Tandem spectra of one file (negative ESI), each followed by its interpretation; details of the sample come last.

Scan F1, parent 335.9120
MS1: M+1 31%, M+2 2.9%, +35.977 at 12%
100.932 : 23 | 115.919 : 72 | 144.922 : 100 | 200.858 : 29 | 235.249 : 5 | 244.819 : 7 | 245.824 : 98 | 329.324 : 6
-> Likely inorganic or metal-containing ion. RT = 38.7 min Collision energy 21.5.

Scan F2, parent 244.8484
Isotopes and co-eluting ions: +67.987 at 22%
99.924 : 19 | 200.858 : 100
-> Likely inorganic or metal-containing ion. This scan alone may not settle the call. RT = 38.7 min Collision energy 21.5.

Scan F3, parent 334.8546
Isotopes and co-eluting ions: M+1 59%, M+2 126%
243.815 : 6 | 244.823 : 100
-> Likely inorganic or metal-containing ion. This scan alone may not settle the call. RT = 38.7 min Collision energy 21.5.

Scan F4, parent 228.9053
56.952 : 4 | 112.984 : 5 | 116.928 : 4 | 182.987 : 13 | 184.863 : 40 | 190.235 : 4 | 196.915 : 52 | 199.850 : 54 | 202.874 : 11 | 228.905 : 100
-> Likely inorganic or metal-containing ion. RT = 38.7 min Collision energy 21.5.

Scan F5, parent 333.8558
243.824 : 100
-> Likely inorganic or metal-containing ion. RT = 38.7 min Collision energy 21.5.

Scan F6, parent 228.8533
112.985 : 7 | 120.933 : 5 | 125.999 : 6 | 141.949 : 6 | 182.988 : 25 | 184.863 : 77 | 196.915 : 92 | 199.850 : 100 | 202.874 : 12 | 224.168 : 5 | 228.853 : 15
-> Likely inorganic or metal-containing ion. The spectrum may be mixed. RT = 38.7 min Collision energy 21.5.

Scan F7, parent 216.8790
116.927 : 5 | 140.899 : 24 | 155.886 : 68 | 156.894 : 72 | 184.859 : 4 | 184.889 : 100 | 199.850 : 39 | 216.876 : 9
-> Likely inorganic or metal-containing ion. RT = 38.7 min Collision energy 21.5.

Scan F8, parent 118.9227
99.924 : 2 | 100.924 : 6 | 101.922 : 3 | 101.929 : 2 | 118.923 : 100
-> Likely inorganic or metal-containing ion. The spectrum may be mixed. RT = 38.7 min Collision energy 21.5.

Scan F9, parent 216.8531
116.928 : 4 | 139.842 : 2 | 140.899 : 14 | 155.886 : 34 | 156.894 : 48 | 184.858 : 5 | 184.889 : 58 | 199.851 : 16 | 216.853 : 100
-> Likely inorganic or metal-containing ion. The spectrum may be mixed. RT = 38.7 min Collision energy 21.5.

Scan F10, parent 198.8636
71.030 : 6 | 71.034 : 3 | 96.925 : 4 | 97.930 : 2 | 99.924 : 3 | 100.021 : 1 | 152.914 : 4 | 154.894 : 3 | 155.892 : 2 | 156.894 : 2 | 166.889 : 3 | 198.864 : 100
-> Likely inorganic or metal-containing ion. RT = 38.7 min Collision energy 21.5.

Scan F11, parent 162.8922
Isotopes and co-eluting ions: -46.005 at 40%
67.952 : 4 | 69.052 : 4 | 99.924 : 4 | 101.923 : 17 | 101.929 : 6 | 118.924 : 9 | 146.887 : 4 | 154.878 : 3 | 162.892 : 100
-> Likely inorganic or metal-containing ion. RT = 38.7 min Collision energy 21.5.

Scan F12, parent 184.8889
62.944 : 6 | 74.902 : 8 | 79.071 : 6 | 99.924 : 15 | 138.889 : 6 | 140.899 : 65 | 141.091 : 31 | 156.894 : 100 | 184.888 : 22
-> Losses from the precursor: CO to 156.894, CO2 to 140.899. No confident formula. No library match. RT = 38.7 min Collision energy 21.5.

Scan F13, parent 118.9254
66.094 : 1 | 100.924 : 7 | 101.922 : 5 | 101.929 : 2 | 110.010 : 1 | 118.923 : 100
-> Likely inorganic or metal-containing ion. The spectrum may be mixed. RT = 38.7 min Collision energy 21.5.

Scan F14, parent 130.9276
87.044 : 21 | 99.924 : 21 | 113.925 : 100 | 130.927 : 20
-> Likely inorganic or metal-containing ion. RT = 38.7 min Collision energy 21.5.

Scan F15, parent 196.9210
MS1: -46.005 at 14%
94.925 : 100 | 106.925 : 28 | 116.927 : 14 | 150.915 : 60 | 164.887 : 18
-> Likely inorganic or metal-containing ion. This scan alone may not settle the call. RT = 38.7 min Collision energy 21.5.

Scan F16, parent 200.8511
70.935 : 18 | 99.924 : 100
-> Likely inorganic or metal-containing ion. This scan alone may not settle the call. The spectrum may be mixed. RT = 38.7 min Collision energy 21.5.

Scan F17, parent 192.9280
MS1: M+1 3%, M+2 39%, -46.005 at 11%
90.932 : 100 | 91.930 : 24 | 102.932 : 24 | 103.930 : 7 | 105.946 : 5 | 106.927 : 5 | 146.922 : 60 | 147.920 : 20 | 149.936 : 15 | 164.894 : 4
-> Likely inorganic or metal-containing ion. RT = 38.7 min Collision energy 21.5.

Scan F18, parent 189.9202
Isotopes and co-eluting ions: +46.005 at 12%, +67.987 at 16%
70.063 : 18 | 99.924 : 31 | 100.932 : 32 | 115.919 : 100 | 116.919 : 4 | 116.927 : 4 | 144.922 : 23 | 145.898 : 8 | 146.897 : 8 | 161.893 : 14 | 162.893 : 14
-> Likely inorganic or metal-containing ion. RT = 38.7 min Collision energy 21.5.

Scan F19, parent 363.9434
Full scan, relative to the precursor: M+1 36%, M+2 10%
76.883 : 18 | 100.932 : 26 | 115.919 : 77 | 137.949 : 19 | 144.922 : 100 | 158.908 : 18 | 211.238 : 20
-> Likely inorganic or metal-containing ion. This scan alone may not settle the call. RT = 38.8 min Collision energy 21.5.

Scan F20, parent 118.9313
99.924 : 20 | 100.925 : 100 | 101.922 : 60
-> Likely inorganic or metal-containing ion. The spectrum may be mixed. RT = 38.8 min Collision energy 21.5.

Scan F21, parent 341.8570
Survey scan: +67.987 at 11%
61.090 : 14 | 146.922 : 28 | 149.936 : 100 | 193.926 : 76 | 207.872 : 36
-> Likely inorganic or metal-containing ion. RT = 38.8 min Collision energy 21.5.

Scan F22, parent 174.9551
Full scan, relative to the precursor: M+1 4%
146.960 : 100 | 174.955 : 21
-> Likely inorganic or metal-containing ion. RT = 38.8 min Collision energy 21.5.

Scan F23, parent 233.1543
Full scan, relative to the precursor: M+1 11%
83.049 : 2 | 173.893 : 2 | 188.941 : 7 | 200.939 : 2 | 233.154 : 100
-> Likely inorganic or metal-containing ion. This scan alone may not settle the call. RT = 38.8 min Collision energy 21.5.

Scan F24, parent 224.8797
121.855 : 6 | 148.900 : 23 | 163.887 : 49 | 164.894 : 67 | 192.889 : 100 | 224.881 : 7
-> Likely inorganic or metal-containing ion. RT = 38.8 min Collision energy 21.5.

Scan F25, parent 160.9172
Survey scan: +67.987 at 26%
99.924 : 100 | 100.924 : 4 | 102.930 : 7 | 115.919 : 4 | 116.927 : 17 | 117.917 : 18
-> Likely inorganic or metal-containing ion. RT = 38.8 min Collision energy 21.5.

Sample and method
Sample origin: Solanum lycopersicum
Instrument: Thermo Q Exactive Plus Orbitrap
Preparation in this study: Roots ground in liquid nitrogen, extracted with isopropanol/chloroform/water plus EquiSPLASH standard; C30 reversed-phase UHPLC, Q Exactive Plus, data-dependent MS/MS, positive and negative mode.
Sample: strain: Moneymaker; extract: isopropanol/chloroform/methanol lipid extraction; treatment: hypoxia (48 h waterlogging); material: roots; method: C30 reversed phase, negative mode
Dataset: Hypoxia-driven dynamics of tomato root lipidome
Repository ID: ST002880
